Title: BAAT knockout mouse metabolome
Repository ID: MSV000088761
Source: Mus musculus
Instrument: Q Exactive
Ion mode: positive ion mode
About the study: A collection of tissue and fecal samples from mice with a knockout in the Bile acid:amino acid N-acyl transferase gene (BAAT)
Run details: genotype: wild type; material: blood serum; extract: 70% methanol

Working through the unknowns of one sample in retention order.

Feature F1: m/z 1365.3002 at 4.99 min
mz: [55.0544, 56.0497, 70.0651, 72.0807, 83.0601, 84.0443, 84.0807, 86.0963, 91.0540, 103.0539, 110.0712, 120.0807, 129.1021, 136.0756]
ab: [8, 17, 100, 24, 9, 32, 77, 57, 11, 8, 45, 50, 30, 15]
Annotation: Small ions: 136.0756 C8H10NO+, 129.1021 C6H13N2O+, 120.0807 C8H10N+, 110.0712 C5H8N3+, 103.0539 C8H7+, 91.0540 C7H7+, 86.0963 C5H12N+, 84.0807 C5H10N+, 84.0443 C4H6NO+, 83.0601 C4H7N2+, 72.0807 C4H10N+, 70.0651 C4H8N+, 56.0497 C3H6N+, 55.0544 C4H7+. Often a marker: 120.0807 (phenylalanine immonium), 110.0712 (histidine immonium), 84.0807 (lysine or pipecolate immonium); isomers are possible.

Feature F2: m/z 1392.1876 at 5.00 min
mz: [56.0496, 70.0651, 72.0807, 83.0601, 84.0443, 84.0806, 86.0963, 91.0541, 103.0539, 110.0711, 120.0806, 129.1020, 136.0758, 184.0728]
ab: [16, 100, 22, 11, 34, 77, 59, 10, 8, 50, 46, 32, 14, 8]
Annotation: Small ions: 136.0758 C8H10NO+, 129.1020 C6H13N2O+, 120.0806 C8H10N+, 110.0711 C5H8N3+, 103.0539 C8H7+, 91.0541 C7H7+, 86.0963 C5H12N+, 84.0806 C5H10N+, 84.0443 C4H6NO+, 83.0601 C4H7N2+, 72.0807 C4H10N+, 70.0651 C4H8N+, 56.0496 C3H6N+. Often a marker: 120.0806 (phenylalanine immonium), 110.0711 (histidine immonium), 84.0806 (lysine or pipecolate immonium); isomers are possible.

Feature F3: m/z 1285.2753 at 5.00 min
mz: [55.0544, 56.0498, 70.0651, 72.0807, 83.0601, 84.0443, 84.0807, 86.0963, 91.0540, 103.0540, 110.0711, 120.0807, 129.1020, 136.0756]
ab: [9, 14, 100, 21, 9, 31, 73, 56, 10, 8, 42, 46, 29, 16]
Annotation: Small ions: 136.0756 C8H10NO+, 129.1020 C6H13N2O+, 120.0807 C8H10N+, 110.0711 C5H8N3+, 103.0540 C8H7+, 91.0540 C7H7+, 86.0963 C5H12N+, 84.0807 C5H10N+, 84.0443 C4H6NO+, 83.0601 C4H7N2+, 72.0807 C4H10N+, 70.0651 C4H8N+, 56.0498 C3H6N+, 55.0544 C4H7+. Often a marker: 136.0756 (tyrosine immonium), 120.0807 (phenylalanine immonium), 110.0711 (histidine immonium); isomers are possible.

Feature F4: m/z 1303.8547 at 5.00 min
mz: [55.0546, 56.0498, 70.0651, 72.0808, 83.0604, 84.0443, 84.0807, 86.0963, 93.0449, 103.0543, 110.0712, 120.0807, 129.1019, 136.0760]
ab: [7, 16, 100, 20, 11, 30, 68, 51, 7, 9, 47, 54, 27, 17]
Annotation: Small ions: 136.0760 C8H10NO+, 129.1019 C6H13N2O+, 120.0807 C8H10N+, 110.0712 C5H8N3+, 103.0543 C8H7+, 93.0449 C5H5N2+, 86.0963 C5H12N+, 84.0807 C5H10N+, 84.0443 C4H6NO+, 83.0604 C4H7N2+, 72.0808 C4H10N+, 70.0651 C4H8N+, 56.0498 C3H6N+, 55.0546 C4H7+. Often a marker: 136.0760 (tyrosine immonium), 120.0807 (phenylalanine immonium), 110.0712 (histidine immonium); isomers are possible.

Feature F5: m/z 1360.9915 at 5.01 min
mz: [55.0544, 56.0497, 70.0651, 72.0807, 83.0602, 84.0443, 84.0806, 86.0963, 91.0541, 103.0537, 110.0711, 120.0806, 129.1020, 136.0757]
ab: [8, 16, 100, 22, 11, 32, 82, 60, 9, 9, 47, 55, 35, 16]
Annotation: Small ions: 136.0757 C8H10NO+, 129.1020 C6H13N2O+, 120.0806 C8H10N+, 110.0711 C5H8N3+, 103.0537 C8H7+, 91.0541 C7H7+, 86.0963 C5H12N+, 84.0806 C5H10N+, 84.0443 C4H6NO+, 83.0602 C4H7N2+, 72.0807 C4H10N+, 70.0651 C4H8N+, 56.0497 C3H6N+, 55.0544 C4H7+. Often a marker: 136.0757 (tyrosine immonium), 120.0806 (phenylalanine immonium), 110.0711 (histidine immonium); isomers are possible.

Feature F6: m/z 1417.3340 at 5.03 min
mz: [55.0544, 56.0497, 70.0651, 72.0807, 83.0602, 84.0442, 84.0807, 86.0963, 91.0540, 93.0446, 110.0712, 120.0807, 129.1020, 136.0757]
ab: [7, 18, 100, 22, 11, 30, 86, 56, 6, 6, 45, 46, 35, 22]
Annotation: Small ions: 136.0757 C8H10NO+, 129.1020 C6H13N2O+, 120.0807 C8H10N+, 110.0712 C5H8N3+, 93.0446 C5H5N2+, 91.0540 C7H7+, 86.0963 C5H12N+, 84.0807 C5H10N+, 84.0442 C4H6NO+, 83.0602 C4H7N2+, 72.0807 C4H10N+, 70.0651 C4H8N+, 56.0497 C3H6N+, 55.0544 C4H7+. Often a marker: 136.0757 (tyrosine immonium), 120.0807 (phenylalanine immonium), 110.0712 (histidine immonium); isomers are possible.

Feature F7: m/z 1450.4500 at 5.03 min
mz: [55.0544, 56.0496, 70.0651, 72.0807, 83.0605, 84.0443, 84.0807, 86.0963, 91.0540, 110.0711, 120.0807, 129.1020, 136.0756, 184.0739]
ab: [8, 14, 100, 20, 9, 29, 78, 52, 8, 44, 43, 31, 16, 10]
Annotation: Small ions: 136.0756 C8H10NO+, 129.1020 C6H13N2O+, 120.0807 C8H10N+, 110.0711 C5H8N3+, 91.0540 C7H7+, 86.0963 C5H12N+, 84.0807 C5H10N+, 84.0443 C4H6NO+, 83.0605 C4H7N2+, 72.0807 C4H10N+, 70.0651 C4H8N+, 56.0496 C3H6N+, 55.0544 C4H7+. Often a marker: 136.0756 (tyrosine immonium), 120.0807 (phenylalanine immonium), 110.0711 (histidine immonium); isomers are possible.

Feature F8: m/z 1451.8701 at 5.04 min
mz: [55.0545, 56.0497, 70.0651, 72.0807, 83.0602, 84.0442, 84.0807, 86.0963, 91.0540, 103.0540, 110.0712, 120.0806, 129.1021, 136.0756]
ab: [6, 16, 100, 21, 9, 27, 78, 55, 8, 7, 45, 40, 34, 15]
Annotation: Small ions: 136.0756 C8H10NO+, 129.1021 C6H13N2O+, 120.0806 C8H10N+, 110.0712 C5H8N3+, 103.0540 C8H7+, 91.0540 C7H7+, 86.0963 C5H12N+, 84.0807 C5H10N+, 84.0442 C4H6NO+, 83.0602 C4H7N2+, 72.0807 C4H10N+, 70.0651 C4H8N+, 56.0497 C3H6N+, 55.0545 C4H7+. Often a marker: 120.0806 (phenylalanine immonium), 110.0712 (histidine immonium), 84.0807 (lysine or pipecolate immonium); isomers are possible.

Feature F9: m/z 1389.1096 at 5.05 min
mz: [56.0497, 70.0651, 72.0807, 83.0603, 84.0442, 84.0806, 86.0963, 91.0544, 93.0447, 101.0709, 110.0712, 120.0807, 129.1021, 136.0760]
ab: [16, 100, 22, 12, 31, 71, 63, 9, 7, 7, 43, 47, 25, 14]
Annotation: Small ions: 136.0760 C8H10NO+, 129.1021 C6H13N2O+, 120.0807 C8H10N+, 110.0712 C5H8N3+, 101.0709 C4H9N2O+, 93.0447 C5H5N2+, 91.0544 C7H7+, 86.0963 C5H12N+, 84.0806 C5H10N+, 84.0442 C4H6NO+, 83.0603 C4H7N2+, 72.0807 C4H10N+, 70.0651 C4H8N+, 56.0497 C3H6N+. Often a marker: 120.0807 (phenylalanine immonium), 110.0712 (histidine immonium), 84.0806 (lysine or pipecolate immonium); isomers are possible.

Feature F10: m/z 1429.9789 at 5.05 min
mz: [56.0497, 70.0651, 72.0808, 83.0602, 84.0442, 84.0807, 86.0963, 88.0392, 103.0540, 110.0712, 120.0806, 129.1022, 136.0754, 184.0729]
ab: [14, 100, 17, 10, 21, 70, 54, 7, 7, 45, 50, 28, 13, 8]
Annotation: Small ions: 136.0754 C8H10NO+, 129.1022 C6H13N2O+, 120.0806 C8H10N+, 110.0712 C5H8N3+, 103.0540 C8H7+, 88.0392 C3H6NO2+, 86.0963 C5H12N+, 84.0807 C5H10N+, 84.0442 C4H6NO+, 83.0602 C4H7N2+, 72.0808 C4H10N+, 70.0651 C4H8N+, 56.0497 C3H6N+. Often a marker: 120.0806 (phenylalanine immonium), 110.0712 (histidine immonium), 84.0807 (lysine or pipecolate immonium); isomers are possible.

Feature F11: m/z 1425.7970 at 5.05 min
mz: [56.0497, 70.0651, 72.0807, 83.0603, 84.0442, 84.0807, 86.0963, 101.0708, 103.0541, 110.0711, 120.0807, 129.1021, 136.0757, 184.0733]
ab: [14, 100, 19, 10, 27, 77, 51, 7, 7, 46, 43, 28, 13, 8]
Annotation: Small ions: 136.0757 C8H10NO+, 129.1021 C6H13N2O+, 120.0807 C8H10N+, 110.0711 C5H8N3+, 103.0541 C8H7+, 101.0708 C4H9N2O+, 86.0963 C5H12N+, 84.0807 C5H10N+, 84.0442 C4H6NO+, 83.0603 C4H7N2+, 72.0807 C4H10N+, 70.0651 C4H8N+, 56.0497 C3H6N+. Often a marker: 120.0807 (phenylalanine immonium), 110.0711 (histidine immonium), 84.0807 (lysine or pipecolate immonium); isomers are possible.

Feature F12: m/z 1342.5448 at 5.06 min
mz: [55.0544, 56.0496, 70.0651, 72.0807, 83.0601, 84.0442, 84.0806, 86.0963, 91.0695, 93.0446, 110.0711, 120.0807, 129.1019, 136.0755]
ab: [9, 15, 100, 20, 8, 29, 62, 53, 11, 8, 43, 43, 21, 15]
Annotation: Small ions: 136.0755 C8H10NO+, 129.1019 C6H13N2O+, 120.0807 C8H10N+, 110.0711 C5H8N3+, 93.0446 C5H5N2+, 86.0963 C5H12N+, 84.0806 C5H10N+, 84.0442 C4H6NO+, 83.0601 C4H7N2+, 72.0807 C4H10N+, 70.0651 C4H8N+, 56.0496 C3H6N+, 55.0544 C4H7+. Often a marker: 136.0755 (tyrosine immonium), 120.0807 (phenylalanine immonium), 110.0711 (histidine immonium); isomers are possible.

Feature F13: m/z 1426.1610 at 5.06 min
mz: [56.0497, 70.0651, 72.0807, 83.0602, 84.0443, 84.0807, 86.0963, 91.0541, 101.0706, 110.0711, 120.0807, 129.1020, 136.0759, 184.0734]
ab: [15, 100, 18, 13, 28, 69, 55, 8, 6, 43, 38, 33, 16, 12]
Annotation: Small ions: 136.0759 C8H10NO+, 129.1020 C6H13N2O+, 120.0807 C8H10N+, 110.0711 C5H8N3+, 101.0706 C4H9N2O+, 91.0541 C7H7+, 86.0963 C5H12N+, 84.0807 C5H10N+, 84.0443 C4H6NO+, 83.0602 C4H7N2+, 72.0807 C4H10N+, 70.0651 C4H8N+, 56.0497 C3H6N+. Often a marker: 136.0759 (tyrosine immonium), 120.0807 (phenylalanine immonium), 110.0711 (histidine immonium); isomers are possible.

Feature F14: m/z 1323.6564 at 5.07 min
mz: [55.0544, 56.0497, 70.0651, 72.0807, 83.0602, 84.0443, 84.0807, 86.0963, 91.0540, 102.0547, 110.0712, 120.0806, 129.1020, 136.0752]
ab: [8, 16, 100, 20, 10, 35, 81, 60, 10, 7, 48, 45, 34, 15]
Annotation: Small ions: 136.0752 C8H10NO+, 129.1020 C6H13N2O+, 120.0806 C8H10N+, 110.0712 C5H8N3+, 102.0547 C4H8NO2+, 91.0540 C7H7+, 86.0963 C5H12N+, 84.0807 C5H10N+, 84.0443 C4H6NO+, 83.0602 C4H7N2+, 72.0807 C4H10N+, 70.0651 C4H8N+, 56.0497 C3H6N+, 55.0544 C4H7+. Often a marker: 120.0806 (phenylalanine immonium), 110.0712 (histidine immonium), 84.0807 (lysine or pipecolate immonium); isomers are possible.

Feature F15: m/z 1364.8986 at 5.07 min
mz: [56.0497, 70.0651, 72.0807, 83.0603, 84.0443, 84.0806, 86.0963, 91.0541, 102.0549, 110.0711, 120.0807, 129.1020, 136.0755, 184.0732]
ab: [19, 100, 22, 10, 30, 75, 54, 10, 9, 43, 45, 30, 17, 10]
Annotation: Small ions: 136.0755 C8H10NO+, 129.1020 C6H13N2O+, 120.0807 C8H10N+, 110.0711 C5H8N3+, 102.0549 C4H8NO2+, 91.0541 C7H7+, 86.0963 C5H12N+, 84.0806 C5H10N+, 84.0443 C4H6NO+, 83.0603 C4H7N2+, 72.0807 C4H10N+, 70.0651 C4H8N+, 56.0497 C3H6N+. Often a marker: 136.0755 (tyrosine immonium), 120.0807 (phenylalanine immonium), 110.0711 (histidine immonium); isomers are possible.

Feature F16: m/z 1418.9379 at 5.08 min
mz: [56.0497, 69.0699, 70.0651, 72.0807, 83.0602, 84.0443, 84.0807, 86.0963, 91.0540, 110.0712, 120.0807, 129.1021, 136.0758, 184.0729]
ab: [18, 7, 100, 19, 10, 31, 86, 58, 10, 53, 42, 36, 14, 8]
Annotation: Small ions: 136.0758 C8H10NO+, 129.1021 C6H13N2O+, 120.0807 C8H10N+, 110.0712 C5H8N3+, 91.0540 C7H7+, 86.0963 C5H12N+, 84.0807 C5H10N+, 84.0443 C4H6NO+, 83.0602 C4H7N2+, 72.0807 C4H10N+, 70.0651 C4H8N+, 69.0699 C5H9+, 56.0497 C3H6N+. Often a marker: 120.0807 (phenylalanine immonium), 110.0712 (histidine immonium), 84.0807 (lysine or pipecolate immonium); isomers are possible.

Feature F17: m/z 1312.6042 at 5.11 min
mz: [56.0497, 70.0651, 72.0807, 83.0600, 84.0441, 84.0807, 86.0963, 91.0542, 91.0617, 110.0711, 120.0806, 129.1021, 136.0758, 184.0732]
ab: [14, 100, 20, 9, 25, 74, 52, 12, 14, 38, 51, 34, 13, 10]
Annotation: Small ions: 136.0758 C8H10NO+, 129.1021 C6H13N2O+, 120.0806 C8H10N+, 110.0711 C5H8N3+, 91.0542 C7H7+, 86.0963 C5H12N+, 84.0807 C5H10N+, 84.0441 C4H6NO+, 83.0600 C4H7N2+, 72.0807 C4H10N+, 70.0651 C4H8N+, 56.0497 C3H6N+. Often a marker: 120.0806 (phenylalanine immonium), 110.0711 (histidine immonium), 84.0807 (lysine or pipecolate immonium); isomers are possible.

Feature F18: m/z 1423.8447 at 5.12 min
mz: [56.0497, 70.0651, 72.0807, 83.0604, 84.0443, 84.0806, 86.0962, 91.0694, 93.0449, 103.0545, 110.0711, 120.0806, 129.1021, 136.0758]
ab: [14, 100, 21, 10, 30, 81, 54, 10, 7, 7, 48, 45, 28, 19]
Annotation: Small ions: 136.0758 C8H10NO+, 129.1021 C6H13N2O+, 120.0806 C8H10N+, 110.0711 C5H8N3+, 103.0545 C8H7+, 93.0449 C5H5N2+, 86.0962 C5H12N+, 84.0806 C5H10N+, 84.0443 C4H6NO+, 83.0604 C4H7N2+, 72.0807 C4H10N+, 70.0651 C4H8N+, 56.0497 C3H6N+. Often a marker: 136.0758 (tyrosine immonium), 120.0806 (phenylalanine immonium), 110.0711 (histidine immonium); isomers are possible.

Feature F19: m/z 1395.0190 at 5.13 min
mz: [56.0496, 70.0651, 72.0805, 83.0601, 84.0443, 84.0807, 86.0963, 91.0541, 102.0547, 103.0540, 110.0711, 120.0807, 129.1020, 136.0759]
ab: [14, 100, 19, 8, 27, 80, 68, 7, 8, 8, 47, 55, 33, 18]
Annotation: Small ions: 136.0759 C8H10NO+, 129.1020 C6H13N2O+, 120.0807 C8H10N+, 110.0711 C5H8N3+, 103.0540 C8H7+, 102.0547 C4H8NO2+, 91.0541 C7H7+, 86.0963 C5H12N+, 84.0807 C5H10N+, 84.0443 C4H6NO+, 83.0601 C4H7N2+, 72.0805 C4H10N+, 70.0651 C4H8N+, 56.0496 C3H6N+. Often a marker: 136.0759 (tyrosine immonium), 120.0807 (phenylalanine immonium), 110.0711 (histidine immonium); isomers are possible.

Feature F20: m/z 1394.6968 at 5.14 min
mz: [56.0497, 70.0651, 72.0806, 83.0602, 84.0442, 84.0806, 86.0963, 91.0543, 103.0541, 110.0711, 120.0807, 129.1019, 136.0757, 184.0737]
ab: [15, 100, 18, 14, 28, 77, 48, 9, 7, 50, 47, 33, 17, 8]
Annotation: Small ions: 136.0757 C8H10NO+, 129.1019 C6H13N2O+, 120.0807 C8H10N+, 110.0711 C5H8N3+, 103.0541 C8H7+, 91.0543 C7H7+, 86.0963 C5H12N+, 84.0806 C5H10N+, 84.0442 C4H6NO+, 83.0602 C4H7N2+, 72.0806 C4H10N+, 70.0651 C4H8N+, 56.0497 C3H6N+. Often a marker: 136.0757 (tyrosine immonium), 120.0807 (phenylalanine immonium), 110.0711 (histidine immonium); isomers are possible.

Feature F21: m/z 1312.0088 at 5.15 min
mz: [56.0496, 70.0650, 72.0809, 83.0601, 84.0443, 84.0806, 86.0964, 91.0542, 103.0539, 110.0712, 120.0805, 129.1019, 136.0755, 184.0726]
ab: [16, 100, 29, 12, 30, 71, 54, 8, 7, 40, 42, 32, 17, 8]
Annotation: Small ions: 136.0755 C8H10NO+, 129.1019 C6H13N2O+, 120.0805 C8H10N+, 110.0712 C5H8N3+, 103.0539 C8H7+, 91.0542 C7H7+, 86.0964 C5H12N+, 84.0806 C5H10N+, 84.0443 C4H6NO+, 83.0601 C4H7N2+, 72.0809 C4H10N+, 70.0650 C4H8N+, 56.0496 C3H6N+. Often a marker: 136.0755 (tyrosine immonium), 120.0805 (phenylalanine immonium), 110.0712 (histidine immonium); isomers are possible.

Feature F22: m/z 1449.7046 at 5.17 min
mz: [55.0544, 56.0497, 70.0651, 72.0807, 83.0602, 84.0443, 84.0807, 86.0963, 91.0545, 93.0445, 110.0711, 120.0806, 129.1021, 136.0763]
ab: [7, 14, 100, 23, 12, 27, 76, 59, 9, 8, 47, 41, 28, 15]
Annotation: Small ions: 129.1021 C6H13N2O+, 120.0806 C8H10N+, 110.0711 C5H8N3+, 93.0445 C5H5N2+, 91.0545 C7H7+, 86.0963 C5H12N+, 84.0807 C5H10N+, 84.0443 C4H6NO+, 83.0602 C4H7N2+, 72.0807 C4H10N+, 70.0651 C4H8N+, 56.0497 C3H6N+, 55.0544 C4H7+. Often a marker: 120.0806 (phenylalanine immonium), 110.0711 (histidine immonium), 84.0807 (lysine or pipecolate immonium); isomers are possible.

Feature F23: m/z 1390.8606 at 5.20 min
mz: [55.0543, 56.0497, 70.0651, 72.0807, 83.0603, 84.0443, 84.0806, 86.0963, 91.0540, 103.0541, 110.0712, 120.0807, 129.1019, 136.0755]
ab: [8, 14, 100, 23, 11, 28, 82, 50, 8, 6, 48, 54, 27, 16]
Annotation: Small ions: 136.0755 C8H10NO+, 129.1019 C6H13N2O+, 120.0807 C8H10N+, 110.0712 C5H8N3+, 103.0541 C8H7+, 91.0540 C7H7+, 86.0963 C5H12N+, 84.0806 C5H10N+, 84.0443 C4H6NO+, 83.0603 C4H7N2+, 72.0807 C4H10N+, 70.0651 C4H8N+, 56.0497 C3H6N+, 55.0543 C4H7+. Often a marker: 136.0755 (tyrosine immonium), 120.0807 (phenylalanine immonium), 110.0712 (histidine immonium); isomers are possible.

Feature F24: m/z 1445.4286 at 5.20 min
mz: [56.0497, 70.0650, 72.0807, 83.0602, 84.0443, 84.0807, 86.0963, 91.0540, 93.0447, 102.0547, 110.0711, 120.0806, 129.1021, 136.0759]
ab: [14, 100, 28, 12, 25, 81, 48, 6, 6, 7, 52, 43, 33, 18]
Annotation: Small ions: 136.0759 C8H10NO+, 129.1021 C6H13N2O+, 120.0806 C8H10N+, 110.0711 C5H8N3+, 102.0547 C4H8NO2+, 93.0447 C5H5N2+, 91.0540 C7H7+, 86.0963 C5H12N+, 84.0807 C5H10N+, 84.0443 C4H6NO+, 83.0602 C4H7N2+, 72.0807 C4H10N+, 70.0650 C4H8N+, 56.0497 C3H6N+. Often a marker: 136.0759 (tyrosine immonium), 120.0806 (phenylalanine immonium), 110.0711 (histidine immonium); isomers are possible.

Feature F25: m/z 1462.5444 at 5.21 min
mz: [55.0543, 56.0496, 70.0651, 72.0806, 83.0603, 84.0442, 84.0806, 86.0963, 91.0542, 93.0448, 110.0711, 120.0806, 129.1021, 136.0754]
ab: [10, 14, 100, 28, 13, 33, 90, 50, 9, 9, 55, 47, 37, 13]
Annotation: Small ions: 136.0754 C8H10NO+, 129.1021 C6H13N2O+, 120.0806 C8H10N+, 110.0711 C5H8N3+, 93.0448 C5H5N2+, 91.0542 C7H7+, 86.0963 C5H12N+, 84.0806 C5H10N+, 84.0442 C4H6NO+, 83.0603 C4H7N2+, 72.0806 C4H10N+, 70.0651 C4H8N+, 56.0496 C3H6N+, 55.0543 C4H7+. Often a marker: 120.0806 (phenylalanine immonium), 110.0711 (histidine immonium), 86.0963 (leucine or isoleucine immonium); isomers are possible.

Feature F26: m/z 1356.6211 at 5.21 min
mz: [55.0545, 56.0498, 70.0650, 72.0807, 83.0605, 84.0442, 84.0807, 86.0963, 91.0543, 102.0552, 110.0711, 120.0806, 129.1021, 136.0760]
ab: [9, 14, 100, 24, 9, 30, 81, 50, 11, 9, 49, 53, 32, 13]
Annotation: Small ions: 136.0760 C8H10NO+, 129.1021 C6H13N2O+, 120.0806 C8H10N+, 110.0711 C5H8N3+, 102.0552 C4H8NO2+, 91.0543 C7H7+, 86.0963 C5H12N+, 84.0807 C5H10N+, 84.0442 C4H6NO+, 83.0605 C4H7N2+, 72.0807 C4H10N+, 70.0650 C4H8N+, 56.0498 C3H6N+, 55.0545 C4H7+. Often a marker: 120.0806 (phenylalanine immonium), 110.0711 (histidine immonium), 86.0963 (leucine or isoleucine immonium); isomers are possible.

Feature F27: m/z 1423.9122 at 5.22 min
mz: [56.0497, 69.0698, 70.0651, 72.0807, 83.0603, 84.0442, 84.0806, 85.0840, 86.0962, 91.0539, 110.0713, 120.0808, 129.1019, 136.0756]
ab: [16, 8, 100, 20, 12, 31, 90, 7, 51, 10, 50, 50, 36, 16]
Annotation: Small ions: 136.0756 C8H10NO+, 129.1019 C6H13N2O+, 120.0808 C8H10N+, 110.0713 C5H8N3+, 91.0539 C7H7+, 86.0962 C5H12N+, 84.0806 C5H10N+, 84.0442 C4H6NO+, 83.0603 C4H7N2+, 72.0807 C4H10N+, 70.0651 C4H8N+, 69.0698 C5H9+, 56.0497 C3H6N+. Often a marker: 136.0756 (tyrosine immonium), 120.0808 (phenylalanine immonium), 110.0713 (histidine immonium); isomers are possible.

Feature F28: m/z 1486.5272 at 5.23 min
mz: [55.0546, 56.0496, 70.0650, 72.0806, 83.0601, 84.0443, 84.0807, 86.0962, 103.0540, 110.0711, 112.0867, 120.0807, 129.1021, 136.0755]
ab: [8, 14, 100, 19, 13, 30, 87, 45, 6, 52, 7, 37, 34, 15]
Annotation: Small ions: 136.0755 C8H10NO+, 129.1021 C6H13N2O+, 120.0807 C8H10N+, 112.0867 C5H10N3+, 110.0711 C5H8N3+, 103.0540 C8H7+, 86.0962 C5H12N+, 84.0807 C5H10N+, 84.0443 C4H6NO+, 83.0601 C4H7N2+, 72.0806 C4H10N+, 70.0650 C4H8N+, 56.0496 C3H6N+, 55.0546 C4H7+. Often a marker: 136.0755 (tyrosine immonium), 120.0807 (phenylalanine immonium), 110.0711 (histidine immonium); isomers are possible.

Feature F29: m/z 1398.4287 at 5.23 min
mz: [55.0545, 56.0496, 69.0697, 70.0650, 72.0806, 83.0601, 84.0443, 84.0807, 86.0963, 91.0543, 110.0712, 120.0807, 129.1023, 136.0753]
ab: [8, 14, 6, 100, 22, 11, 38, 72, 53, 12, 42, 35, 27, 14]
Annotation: Small ions: 136.0753 C8H10NO+, 129.1023 C6H13N2O+, 120.0807 C8H10N+, 110.0712 C5H8N3+, 91.0543 C7H7+, 86.0963 C5H12N+, 84.0807 C5H10N+, 84.0443 C4H6NO+, 83.0601 C4H7N2+, 72.0806 C4H10N+, 70.0650 C4H8N+, 69.0697 C5H9+, 56.0496 C3H6N+, 55.0545 C4H7+. Often a marker: 120.0807 (phenylalanine immonium), 110.0712 (histidine immonium), 84.0807 (lysine or pipecolate immonium); isomers are possible.
